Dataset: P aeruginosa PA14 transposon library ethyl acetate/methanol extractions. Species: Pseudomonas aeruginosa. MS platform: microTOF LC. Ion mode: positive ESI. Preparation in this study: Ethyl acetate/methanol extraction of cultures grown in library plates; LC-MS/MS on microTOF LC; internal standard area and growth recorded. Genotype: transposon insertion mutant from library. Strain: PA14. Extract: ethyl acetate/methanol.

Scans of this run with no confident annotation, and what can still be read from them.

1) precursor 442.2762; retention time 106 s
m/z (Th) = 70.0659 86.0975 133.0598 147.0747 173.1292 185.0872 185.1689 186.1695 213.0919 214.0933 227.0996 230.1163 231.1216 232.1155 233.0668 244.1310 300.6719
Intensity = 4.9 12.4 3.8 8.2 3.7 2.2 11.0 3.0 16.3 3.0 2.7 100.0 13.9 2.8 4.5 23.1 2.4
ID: Ion formula probably C25H36N3O4+. The call may need more than this one scan. Estimated probability 0.63.

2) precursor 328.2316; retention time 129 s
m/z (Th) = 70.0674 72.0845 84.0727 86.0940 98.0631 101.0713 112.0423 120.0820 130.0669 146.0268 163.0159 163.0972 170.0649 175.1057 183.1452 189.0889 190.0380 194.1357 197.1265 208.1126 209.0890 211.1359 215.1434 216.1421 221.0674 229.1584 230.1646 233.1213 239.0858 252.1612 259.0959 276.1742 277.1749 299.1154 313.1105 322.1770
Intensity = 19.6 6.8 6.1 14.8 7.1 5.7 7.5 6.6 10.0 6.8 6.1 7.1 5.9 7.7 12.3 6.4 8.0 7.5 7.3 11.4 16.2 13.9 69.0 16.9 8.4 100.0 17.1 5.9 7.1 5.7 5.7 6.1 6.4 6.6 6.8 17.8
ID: Ion formula probably C14H34NO7+. The call may need more than this one scan. Much of the strong signal is not assigned to this ion.

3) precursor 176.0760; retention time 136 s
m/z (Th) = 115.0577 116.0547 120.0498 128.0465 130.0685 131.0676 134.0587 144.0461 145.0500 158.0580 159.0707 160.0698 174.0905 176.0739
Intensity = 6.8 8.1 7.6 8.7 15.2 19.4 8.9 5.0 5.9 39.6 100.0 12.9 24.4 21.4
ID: Likely calcium adduct ion: CaC9H14N+. Estimated probability 0.69.

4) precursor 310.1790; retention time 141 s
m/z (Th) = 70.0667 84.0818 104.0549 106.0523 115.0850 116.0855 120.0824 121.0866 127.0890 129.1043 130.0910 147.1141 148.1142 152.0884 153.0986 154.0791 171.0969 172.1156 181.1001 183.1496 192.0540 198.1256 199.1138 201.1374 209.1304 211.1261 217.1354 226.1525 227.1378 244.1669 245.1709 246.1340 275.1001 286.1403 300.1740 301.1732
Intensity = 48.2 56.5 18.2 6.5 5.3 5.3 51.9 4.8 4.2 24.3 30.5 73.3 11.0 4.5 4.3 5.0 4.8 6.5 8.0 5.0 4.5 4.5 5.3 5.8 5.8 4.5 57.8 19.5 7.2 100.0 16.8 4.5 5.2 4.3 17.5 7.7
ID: Ion formula probably C15H24N3O4+. The call may need more than this one scan. Estimated probability 0.70.
Ranked candidates for C15H23N3O4 [M+H]+: Pro-Pro-Pro, O=C(O)C1CCCN1C(=O)C1CCCN1C(=O)C1CCCN1, p=0.41 | not listed, p=0.59

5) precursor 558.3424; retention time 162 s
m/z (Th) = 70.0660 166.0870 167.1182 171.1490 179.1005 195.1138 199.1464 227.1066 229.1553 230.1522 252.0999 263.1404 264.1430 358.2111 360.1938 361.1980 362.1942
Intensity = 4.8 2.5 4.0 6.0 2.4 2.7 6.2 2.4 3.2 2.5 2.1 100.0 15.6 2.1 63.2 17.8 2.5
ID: Ion formula probably C28H44N7O5+. This ion alone may not settle the call. Estimated probability 0.89.

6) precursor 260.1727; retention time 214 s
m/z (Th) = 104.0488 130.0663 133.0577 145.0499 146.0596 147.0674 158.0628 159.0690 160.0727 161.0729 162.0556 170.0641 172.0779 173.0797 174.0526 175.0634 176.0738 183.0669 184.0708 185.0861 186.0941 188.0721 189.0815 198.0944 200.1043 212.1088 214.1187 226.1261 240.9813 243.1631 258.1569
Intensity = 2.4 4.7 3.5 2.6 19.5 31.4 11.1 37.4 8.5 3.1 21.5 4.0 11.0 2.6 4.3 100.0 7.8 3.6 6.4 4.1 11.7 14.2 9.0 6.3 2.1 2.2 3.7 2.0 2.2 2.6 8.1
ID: Likely calcium adduct ion: CaC15H26N+. Estimated probability 0.70.

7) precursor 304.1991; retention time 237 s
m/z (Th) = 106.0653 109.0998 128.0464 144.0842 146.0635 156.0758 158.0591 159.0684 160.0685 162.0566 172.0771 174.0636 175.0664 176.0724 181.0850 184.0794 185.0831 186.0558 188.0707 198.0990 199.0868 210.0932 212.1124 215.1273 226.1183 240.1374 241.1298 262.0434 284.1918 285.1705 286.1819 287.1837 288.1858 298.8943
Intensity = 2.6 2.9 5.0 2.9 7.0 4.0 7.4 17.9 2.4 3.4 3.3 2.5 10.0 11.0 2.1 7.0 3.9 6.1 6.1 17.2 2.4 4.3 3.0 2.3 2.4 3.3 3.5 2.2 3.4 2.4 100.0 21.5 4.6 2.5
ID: Likely calcium adduct ion: CaC17H30NO+. Estimated probability 0.57.

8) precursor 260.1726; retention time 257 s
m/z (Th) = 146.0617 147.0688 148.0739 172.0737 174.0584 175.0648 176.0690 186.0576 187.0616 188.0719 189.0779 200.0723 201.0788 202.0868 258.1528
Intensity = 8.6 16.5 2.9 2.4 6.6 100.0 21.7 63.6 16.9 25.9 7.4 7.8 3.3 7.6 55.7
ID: Likely calcium adduct ion: CaC15H26N+. A better scan would help confirm this. Estimated probability 0.62.

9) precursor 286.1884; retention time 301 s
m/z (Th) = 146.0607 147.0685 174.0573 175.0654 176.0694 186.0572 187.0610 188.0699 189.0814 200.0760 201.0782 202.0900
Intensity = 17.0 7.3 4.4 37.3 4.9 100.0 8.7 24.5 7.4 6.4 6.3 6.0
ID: Likely calcium adduct ion: CaC15H29NNa+. Estimated probability 0.79.

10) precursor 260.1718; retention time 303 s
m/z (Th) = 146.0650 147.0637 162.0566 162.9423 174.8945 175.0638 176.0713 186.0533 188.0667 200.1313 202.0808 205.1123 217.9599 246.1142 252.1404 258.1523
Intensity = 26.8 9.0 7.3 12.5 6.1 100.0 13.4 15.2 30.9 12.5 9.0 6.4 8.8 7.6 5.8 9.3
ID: Likely calcium adduct ion: CaC15H26N+. A better scan would help confirm this. Estimated probability 0.66.

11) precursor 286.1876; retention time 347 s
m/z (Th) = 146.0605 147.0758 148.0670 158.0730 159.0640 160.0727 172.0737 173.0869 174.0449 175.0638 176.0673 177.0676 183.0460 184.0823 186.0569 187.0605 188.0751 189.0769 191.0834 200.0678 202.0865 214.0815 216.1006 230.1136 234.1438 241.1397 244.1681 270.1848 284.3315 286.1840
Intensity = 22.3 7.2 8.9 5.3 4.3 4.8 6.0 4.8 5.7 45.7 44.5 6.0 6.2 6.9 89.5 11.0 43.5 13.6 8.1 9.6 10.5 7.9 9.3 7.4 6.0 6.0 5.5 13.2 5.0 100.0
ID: Likely calcium adduct ion: CaC17H28N+. A better scan would help confirm this. Estimated probability 0.61.

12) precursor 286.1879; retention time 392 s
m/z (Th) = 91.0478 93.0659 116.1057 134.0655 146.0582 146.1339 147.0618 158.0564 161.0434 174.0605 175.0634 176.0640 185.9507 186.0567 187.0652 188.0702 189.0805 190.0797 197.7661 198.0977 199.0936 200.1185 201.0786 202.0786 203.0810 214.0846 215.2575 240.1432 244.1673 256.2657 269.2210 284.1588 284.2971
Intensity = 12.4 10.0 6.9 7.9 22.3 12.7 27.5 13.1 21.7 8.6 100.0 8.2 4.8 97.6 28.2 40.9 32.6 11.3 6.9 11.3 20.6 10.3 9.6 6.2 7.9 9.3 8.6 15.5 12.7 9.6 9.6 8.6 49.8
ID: Likely calcium adduct ion: CaC17H28N+. A better scan would help confirm this. Estimated probability 0.62.

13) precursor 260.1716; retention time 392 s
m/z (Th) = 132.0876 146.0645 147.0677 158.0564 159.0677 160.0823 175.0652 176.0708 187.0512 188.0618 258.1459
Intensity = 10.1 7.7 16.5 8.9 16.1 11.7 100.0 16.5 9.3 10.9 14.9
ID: Likely calcium adduct ion: CaC15H26N+. A better scan would help confirm this. Estimated probability 0.68.

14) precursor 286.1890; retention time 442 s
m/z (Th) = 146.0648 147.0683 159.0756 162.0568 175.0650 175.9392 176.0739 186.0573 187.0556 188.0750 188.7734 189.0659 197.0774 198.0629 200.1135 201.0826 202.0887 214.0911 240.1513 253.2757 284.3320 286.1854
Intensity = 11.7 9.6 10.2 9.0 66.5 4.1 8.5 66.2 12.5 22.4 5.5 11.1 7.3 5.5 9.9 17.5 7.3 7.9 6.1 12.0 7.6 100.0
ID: Likely calcium adduct ion: CaC15H29NNa+. Estimated probability 0.79.

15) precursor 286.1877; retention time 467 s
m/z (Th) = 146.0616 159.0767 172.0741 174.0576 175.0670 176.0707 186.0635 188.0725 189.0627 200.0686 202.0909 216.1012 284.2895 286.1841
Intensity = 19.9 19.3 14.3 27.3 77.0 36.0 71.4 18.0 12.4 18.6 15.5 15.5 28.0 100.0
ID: Likely calcium adduct ion: CaC17H28N+. A better scan would help confirm this. Estimated probability 0.61.

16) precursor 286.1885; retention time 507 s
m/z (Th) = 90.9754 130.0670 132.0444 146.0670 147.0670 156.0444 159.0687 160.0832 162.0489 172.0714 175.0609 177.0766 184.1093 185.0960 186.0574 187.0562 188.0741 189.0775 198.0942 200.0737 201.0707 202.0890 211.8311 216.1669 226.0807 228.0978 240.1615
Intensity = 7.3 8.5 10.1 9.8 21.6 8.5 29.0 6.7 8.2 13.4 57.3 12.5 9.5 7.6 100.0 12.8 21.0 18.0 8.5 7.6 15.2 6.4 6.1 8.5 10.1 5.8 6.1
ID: Likely calcium adduct ion: CaC17H28N+. A better scan would help confirm this. Estimated probability 0.80.

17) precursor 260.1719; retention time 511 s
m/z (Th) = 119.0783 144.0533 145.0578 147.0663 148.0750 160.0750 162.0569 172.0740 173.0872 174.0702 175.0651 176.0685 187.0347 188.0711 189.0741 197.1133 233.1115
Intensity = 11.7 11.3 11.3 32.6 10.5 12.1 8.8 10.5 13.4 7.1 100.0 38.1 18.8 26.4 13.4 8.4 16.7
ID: Likely calcium adduct ion: CaC15H26N+. A better scan would help confirm this. Estimated probability 0.67.
